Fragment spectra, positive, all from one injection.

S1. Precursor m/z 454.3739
strong (>30%): 89.0599 [C4H9O2+] 133.0861
medium (5-30%): 85.1014 [C6H13+] 177.1124 [C8H17O4+] 243.2323 [C15H31O2+] 283.1754 [C12H27O7+] 437.3481 [C23H49O7+]
weak (<5%): 83.0857 87.0442 97.1014 99.1169 117.0912 155.1799 195.1229 239.1493 287.2588
Annotation: Tentatively CCCCCCCCCCCOCCOCCOCCOCCOCCOCCO or a related isomer (C23H48O7, [M+NH4]+). Class: Organooxygen compounds. It comes off at 633 s.
Chance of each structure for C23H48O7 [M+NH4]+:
- CCCCCCCCCCCOCCOCCOCCOCCOCCOCCO, p=0.66
- something else, p=0.34

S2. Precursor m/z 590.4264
strong (>30%): 89.0599 121.0649 [C8H9O+] 133.0861 291.2322 [C19H31O2+]
medium (5-30%): 81.0700 [C6H9+] 85.1013 [C6H13+] 87.0441 [C4H7O2+] 93.0702 [C7H9+] 95.0493 [C6H7O+] 105.0699 [C8H9+] 107.0856 [C8H11+] 109.1015 [C8H13+] 110.1043 119.0857 [C9H11+] 121.1011 [C9H13+] 131.0703 [C6H11O3+] 135.0806 [C9H11O+] 147.0808 [C10H11O+] 149.0963 [C10H13O+] 163.1117 [C11H15O+] 165.0914 [C10H13O2+] 177.1122 209.1173 [C12H17O3+] 247.2053 [C17H27O+] 335.2586 447.2571 527.3013 573.4014 [C31H57O9+]
Annotation: Tentatively CCCCCCCCCc1ccc(OCCOCCOCCOCCOCCOCCOCCOCCO)cc1 or a related isomer (C31H56O9, [M+NH4]+). Class: Phenol ethers. It comes off at 636 s.
Chance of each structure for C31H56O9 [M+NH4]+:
- CCCCCCCCCc1ccc(OCCOCCOCCOCCOCCOCCOCCOCCO)cc1, p=0.30
- CCCCCCC(C)(C)c1ccc(OCCOCCOCCOCCOCCOCCOCCOCCO)cc1, p=0.20
- something else, p=0.50

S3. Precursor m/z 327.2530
strong (>30%): 99.0806 [C6H11O+] 197.1538 [C12H21O2+] 277.2167 [C18H29O2+]
medium (5-30%): 81.0702 [C6H9+] 93.0701 [C7H9+] 95.0856 [C7H11+] 104.0707 105.0701 [C8H9+] 109.1013 [C8H13+] 119.0858 [C9H11+] 121.1013 [C9H13+] 133.1012 135.1167 [C10H15+] 137.0600 [C8H9O2+] 161.1327 [C12H17+] 215.1643 [C12H23O3+] 235.2066 [C16H27O+] 271.2272 [C16H31O3+] 278.1836 295.2273 [C18H31O3+] 296.1944 327.2506 [C19H35O4+ (precursor)]
weak (<5%): 83.0858 [C6H11+] 107.0855 [C8H11+] 138.0633 147.1169 [C11H15+] 151.1115 [C10H15O+] 179.1431 [C12H19O+]
Annotation: Ion C19H35O4+, likely [M+H]+ of C19H34O4; structure open. It comes off at 635 s.

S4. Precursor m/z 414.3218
strong (>30%): 89.0599 121.0650 [C8H9O+] 165.0913 [C10H13O2+] 271.1543 [C14H23O5+]
medium (5-30%): 85.1014 [C6H13+] 93.0700 [C7H9+] 133.0861 147.0806 [C10H11O+] 177.1124 209.1174 [C12H17O3+] 291.2321 397.2956 [C23H41O5+]
weak (<5%): 95.0493 149.0964 183.1018 [C10H15O3+] 227.1275 247.2057 327.0783
Annotation: Ion C23H44NO5+, likely [M+NH4]+ of C23H40O5; structure open. It comes off at 637 s.
Chance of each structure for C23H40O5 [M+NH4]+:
- CCCCCCC(C)(C)c1ccc(OCCOCCOCCOCCO)cc1, p=0.30
- something else, p=0.70

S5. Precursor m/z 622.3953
strong (>30%): 237.1124 [C13H17O4+] 293.1750 [C17H25O4+]
medium (5-30%): 181.0497 [C9H9O4+] 209.1174 [C12H17O3+]
weak (<5%): 153.0548 191.1068 [C12H15O2+] 219.1019 265.1800 [C16H25O3+] 311.1856
Annotation: Best ion formula, uncertain: C34H56NO9+. It comes off at 630 s.

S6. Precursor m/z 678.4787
strong (>30%): 89.0599 [C4H9O2+] 133.0861
medium (5-30%): 85.1014 [C6H13+] 87.0443 [C4H7O2+] 121.0647 [C8H9O+] 121.1010 [C9H13+] 131.0705 [C6H11O3+] 135.0807 [C9H11O+] 147.0808 [C10H11O+] 149.0964 [C10H13O+] 163.1122 [C11H15O+] 165.0912 [C10H13O2+] 177.1122 [C8H17O4+] 184.0735 191.1066 [C12H15O2+] 247.2060 [C17H27O+] 291.2319 [C19H31O2+] 661.4543 [C35H65O11+]
weak (<5%): 93.0702 [C7H9+] 105.0704 [C8H9+] 109.1013 119.0855 [C9H11+] 131.0860 145.1018 177.1266 [C12H17O+] 209.1171 273.2215 [C19H29O+] 314.3538
Annotation: Tentatively CCCCCCCCCc1ccc(OCCOCCOCCOCCOCCOCCOCCOCCOCCOCCO)cc1 or a related isomer (C35H64O11, [M+NH4]+). It comes off at 633 s.
Chance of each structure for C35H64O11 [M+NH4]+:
- CCCCCCCCCc1ccc(OCCOCCOCCOCCOCCOCCOCCOCCOCCOCCO)cc1, p=0.17
- CCCCCCC(C)(C)c1ccc(OCCOCCOCCOCCOCCOCCOCCOCCOCCOCCO)cc1, p=0.14
- CC(C)CC(C)CC(C)c1ccc(OCCOCCOCCOCCOCCOCCOCCOCCOCCOCCO)cc1, p=0.06
- something else, p=0.63

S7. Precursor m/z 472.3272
strong (>30%): 87.0443 [C4H7O2+] 103.0392 [C4H7O3+] 121.0650 [C8H9O+] 135.0806 [C9H11O+] 165.0915 [C10H13O2+] 197.1174 [C11H17O3+] 329.1599 [C16H25O7+]
medium (5-30%): 81.0702 [C6H9+] 85.1014 [C6H13+] 89.0599 93.0702 [C7H9+] 95.0857 [C7H11+] 107.0857 [C8H11+] 109.0651 [C7H9O+] 109.1011 [C8H13+] 121.1013 [C9H13+] 131.0705 [C6H11O3+] 133.0650 [C9H9O+] 147.0657 [C6H11O4+] 147.0805 [C10H11O+] 149.0966 [C10H13O+] 159.0807 [C11H11O+] 161.0963 [C11H13O+] 177.0914 [C11H13O2+] 179.1075 [C11H15O2+] 209.1170 [C12H17O3+] 265.1437 283.1522
Annotation: Tentatively CCCCCCCCCc1ccc(OCCOCCOCCOCCOCC(=O)O)cc1 or a related isomer (C25H42O7, [M+NH4]+). It comes off at 634 s.
Chance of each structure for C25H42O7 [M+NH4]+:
- CCCCCCCCCc1ccc(OCCOCCOCCOCCOCC(=O)O)cc1, p=0.21
- CCC(C)CCC(CC)c1ccc(OCCOCCOCCOCCOCC(=O)O)cc1, p=0.09
- CCCCCCC(C)(C)c1ccc(OCCOCCOCCOCCOCC(=O)O)cc1 (in silico), p=0.05
- something else, p=0.65

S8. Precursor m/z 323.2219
strong (>30%): 89.0598 90.0631 151.0967 [C6H15O4+] 152.1001 306.2724
medium (5-30%): 85.1014 [C6H13+] 86.1047 107.0704 [C4H11O3+] 133.0861 134.0894
weak (<5%): 244.2357 267.1594
Annotation: Best ion formula, uncertain: C19H31O4+. It comes off at 634 s.

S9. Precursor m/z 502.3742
strong (>30%): 89.0599 121.0650 [C8H9O+] 133.0861 165.0913 [C10H13O2+] 291.2322 359.2069 [C18H31O7+] 485.3480 [C27H49O7+]
medium (5-30%): 85.1014 [C6H13+] 87.0442 [C4H7O2+] 93.0701 [C7H9+] 135.0806 [C9H11O+] 147.0806 [C10H11O+] 149.0962 [C10H13O+] 163.1119 [C11H15O+] 177.1125 209.1172 [C12H17O3+] 247.2061 [C17H27O+] 271.1538 [C14H23O5+] 335.2587
weak (<5%): 91.0544 105.0701 107.0855 109.1013 119.0493 119.0856 167.1070 191.1070 315.1800
Annotation: Tentatively CCCCCCCCCc1ccc(OCCOCCOCCOCCOCCOCCO)cc1 or a related isomer (C27H48O7, [M+NH4]+). Class: Benzene and substituted derivatives. It comes off at 637 s.
Chance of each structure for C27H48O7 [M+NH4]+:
- CCCCCCC(C)(C)c1ccc(OCCOCCOCCOCCOCCOCCO)cc1, p=0.21
- CCCCCCCCCc1ccc(OCCOCCOCCOCCOCCOCCO)cc1, p=0.14
- something else, p=0.65

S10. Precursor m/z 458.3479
strong (>30%): 89.0599 121.0650 [C8H9O+] 133.0861 165.0913 [C10H13O2+] 315.1807 [C16H27O6+]
medium (5-30%): 85.1014 [C6H13+] 93.0700 [C7H9+] 147.0806 [C10H11O+] 149.0965 [C10H13O+] 177.1127 209.1175 [C12H17O3+] 227.1280 [C12H19O4+] 247.2060 [C17H27O+] 291.2322 441.3218 [C25H45O6+]
weak (<5%): 87.0443 [C4H7O2+] 91.0544 95.0493 119.0494 119.0856 135.0807 163.1119 271.1544 [C14H23O5+] 335.2578
Annotation: Tentatively CCCCCCCCCc1ccc(OCCOCCOCCOCCOCCO)cc1 or a related isomer (C25H44O6, [M+NH4]+). Class: Benzene and substituted derivatives. It comes off at 637 s.
Chance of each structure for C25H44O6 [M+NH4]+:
- CCCCCCC(C)(C)c1ccc(OCCOCCOCCOCCOCCO)cc1, p=0.28
- CCCCCCCCCc1ccc(OCCOCCOCCOCCOCCO)cc1, p=0.14
- something else, p=0.58

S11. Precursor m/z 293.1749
strong (>30%): 219.1383 [C14H19O2+] 261.1490 [C16H21O3+] 293.1754 [C17H25O4+ (precursor)]
medium (5-30%): 81.0701 [C6H9+] 85.0651 [C5H9O+] 95.0856 [C7H11+] 107.0857 [C8H11+] 109.1013 [C8H13+] 121.1012 [C9H13+] 161.0963 [C11H13O+] 177.0912 [C11H13O2+] 181.0496 [C9H9O4+] 191.1069 [C12H15O2+] 209.1173 [C12H17O3+] 233.1540 [C15H21O2+] 237.1124 [C13H17O4+] 251.1643 [C15H23O3+] 261.1834
weak (<5%): 93.0701 [C7H9+] 131.0856 [C10H11+] 133.1014 159.1174 [C12H15+] 163.0750 [C10H11O2+] 173.1326 [C13H17+] 191.1431 [C13H19O+] 203.1069 [C13H15O2+] 215.1433 [C15H19O+] 275.2011
Annotation: Ion C17H25O4+, likely [M+H]+ of C17H24O4; structure open. It comes off at 629 s.

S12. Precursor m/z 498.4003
strong (>30%): 89.0598 [C4H9O2+] 133.0860
medium (5-30%): 85.1014 [C6H13+] 117.0911 [C6H13O2+] 177.1123 [C8H17O4+] 243.2321 [C15H31O2+] 287.2582 327.2015 [C14H31O8+] 481.3738 [C25H53O8+]
weak (<5%): 87.0442 97.1013 [C7H13+] 99.1169 155.1796 199.2057 221.1383 283.1752
Annotation: Tentatively CCCCCCCCCCCOCCOCCOCCOCCOCCOCCOCCO or a related isomer (C25H52O8, [M+NH4]+). Class: Organooxygen compounds. It comes off at 630 s.
Chance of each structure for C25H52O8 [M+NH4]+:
- CCCCCCCCCCCOCCOCCOCCOCCOCCOCCOCCO, p=0.56
- something else, p=0.44

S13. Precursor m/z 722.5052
strong (>30%): 89.0599 [C4H9O2+] 133.0861 291.2322 [C19H31O2+]
medium (5-30%): 83.0494 [C5H7O+] 85.0287 [C4H5O2+] 85.1015 [C6H13+] 87.0443 [C4H7O2+] 93.0698 [C7H9+] 121.0650 [C8H9O+] 131.0704 [C6H11O3+] 135.0805 [C9H11O+] 147.0808 [C10H11O+] 149.0965 [C10H13O+] 163.1121 [C11H15O+] 165.0911 [C10H13O2+] 175.0964 [C8H15O4+] 177.1123 [C8H17O4+] 191.1059 [C12H15O2+] 247.2068 [C17H27O+] 259.1690 [C17H23O2+] 411.2385
weak (<5%): 81.0701 [C6H9+] 175.1114 [C12H15O+] 193.1219 [C12H17O2+] 221.1172 [C13H17O3+] 335.2583 [C21H35O3+] 395.2412 722.5013 [C37H72NO12+ (precursor)]
Annotation: Tentatively CCCCCCCCCc1ccc(OCCOCCOCCOCCOCCOCCOCCOCCOCCOCCOCCO)cc1 or a related isomer (C37H68O12, [M+NH4]+). Class: Phenol ethers. It comes off at 631 s.
Chance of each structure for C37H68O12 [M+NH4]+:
- CCCCCCCCCc1ccc(OCCOCCOCCOCCOCCOCCOCCOCCOCCOCCOCCO)cc1, p=0.34
- CCCCCCC(C)(C)c1ccc(OCCOCCOCCOCCOCCOCCOCCOCCOCCOCCOCCO)cc1, p=0.09
- CCC(C)CCC(CC)c1ccc(OCCOCCOCCOCCOCCOCCOCCOCCOCCOCCOCCO)cc1, p=0.04
- something else, p=0.53

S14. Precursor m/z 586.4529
strong (>30%): 89.0599 [C4H9O2+] 133.0861
medium (5-30%): 85.1014 [C6H13+] 87.0443 [C4H7O2+] 107.0859 [C8H11+] 117.0911 [C6H13O2+] 177.1124 [C8H17O4+] 243.2320 [C15H31O2+] 415.2562 569.4263 [C29H61O10+]
weak (<5%): 81.0701 [C6H9+] 83.0857 93.0700 95.0494 95.0857 [C7H11+] 97.0651 97.1013 [C7H13+] 99.1171 109.0649 109.1011 119.0855 [C9H11+] 131.0703 145.1013 155.1795 163.1120 171.1173 221.1381 287.2579 [C17H35O3+]
Annotation: Tentatively CCCCCCCCCCCOCCOCCOCCOCCOCCOCCOCCOCCOCCO or a related isomer (C29H60O10, [M+NH4]+). Class: Organooxygen compounds. It comes off at 629 s.
Chance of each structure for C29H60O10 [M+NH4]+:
- CCCCCCCCCCCOCCOCCOCCOCCOCCOCCOCCOCCOCCO, p=0.68
- something else, p=0.32

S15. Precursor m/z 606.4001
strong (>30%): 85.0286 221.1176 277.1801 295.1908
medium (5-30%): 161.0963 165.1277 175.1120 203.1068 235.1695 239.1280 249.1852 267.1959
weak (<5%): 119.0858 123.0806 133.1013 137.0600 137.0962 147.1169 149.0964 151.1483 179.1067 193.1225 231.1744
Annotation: Candidate ion formulas, none certain: C34H56NO8+ (100% of fragment height). Assuming C34H56NO8+: assigned ions: 295.1908 C17H27O4+, 277.1801 C17H25O3+, 267.1959 C16H27O3+, 249.1852 C16H25O2+, 239.1280 C13H19O4+, 235.1695 C15H23O2+, 221.1176 C13H17O3+, 203.1068 C13H15O2+, 193.1225 C12H17O2+, 179.1067 C11H15O2+, 175.1120 C12H15O+, 165.1277 C11H17O+, 161.0963 C11H13O+, 149.0964 C10H13O+, 147.1169 C11H15+, 85.0286 C4H5O2+. It comes off at 633 s.

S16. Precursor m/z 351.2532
strong (>30%): 319.2272 [C20H31O3+]
medium (5-30%): 81.0701 [C6H9+] 93.0701 [C7H9+] 95.0856 [C7H11+] 107.0857 [C8H11+] 109.1014 [C8H13+] 119.0857 [C9H11+] 121.1013 [C9H13+] 133.1013 135.0806 [C9H11O+] 147.1170 [C11H15+] 149.0963 [C10H13O+] 153.1274 [C10H17O+] 163.1118 [C11H15O+] 165.0911 [C10H13O2+] 177.1275 [C12H17O+] 181.1226 [C11H17O2+] 228.2045 351.2544 [C21H35O4+ (precursor)]
weak (<5%): 105.0701 [C8H9+] 109.0651 123.0805 [C8H11O+] 123.1168 135.1169 [C10H15+] 137.0962 [C9H13O+] 151.1120 [C10H15O+] 155.1068 227.2003 [C14H27O2+]
Annotation: Ion C21H35O4+, likely [M+H]+ of C21H34O4; structure open. It comes off at 632 s.

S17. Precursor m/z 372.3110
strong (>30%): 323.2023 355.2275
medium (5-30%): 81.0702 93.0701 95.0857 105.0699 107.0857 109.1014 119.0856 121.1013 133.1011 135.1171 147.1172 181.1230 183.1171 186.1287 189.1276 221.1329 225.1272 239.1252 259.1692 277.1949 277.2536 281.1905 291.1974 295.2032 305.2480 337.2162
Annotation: Ion formula C21H42NO4+; adduct and structure open. A better scan would help confirm this. Some main peaks are unassigned, so the spectrum may be mixed. It comes off at 635 s.

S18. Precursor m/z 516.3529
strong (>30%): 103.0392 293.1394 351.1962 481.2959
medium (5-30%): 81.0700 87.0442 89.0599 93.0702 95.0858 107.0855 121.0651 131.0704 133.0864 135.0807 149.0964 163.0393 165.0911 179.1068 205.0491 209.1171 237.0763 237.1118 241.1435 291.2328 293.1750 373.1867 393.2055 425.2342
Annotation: Ion formula C27H50NO8+; adduct and structure open. A better scan would help confirm this. Some main peaks are unassigned, so the spectrum may be mixed. It comes off at 635 s.

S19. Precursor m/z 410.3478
strong (>30%): 89.0599 133.0861 239.1492 [C10H23O6+] 393.3213 [C21H45O6+]
medium (5-30%): 85.1014 [C6H13+] 151.0969 [C6H15O4+] 177.1125 221.1178
weak (<5%): 85.0285 97.1013 99.1170 195.1230 243.2321 287.2585
Annotation: Tentatively 2-[2-[2-[2-(2-undecoxyethoxy)ethoxy]ethoxy]ethoxy]ethanol, CCCCCCCCCCCOCCOCCOCCOCCOCCO or a related isomer (C21H44O6, [M+NH4]+). Class: Organooxygen compounds. It comes off at 634 s.
Chance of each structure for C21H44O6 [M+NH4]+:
- 2-[2-[2-[2-(2-undecoxyethoxy)ethoxy]ethoxy]ethoxy]ethanol, CCCCCCCCCCCOCCOCCOCCOCCOCCO, p=0.66
- CC(C)CCCCCCCCOCCOCCOCCOCCOCCO, p=0.05
- something else, p=0.29

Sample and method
Source given for the study: Ocean Environmental Samples
Instrument: Q Exactive
Sample metadata: method: Q Exactive LC-MS
Project: 220420 PlumesBlooms EnvMetabOrbi
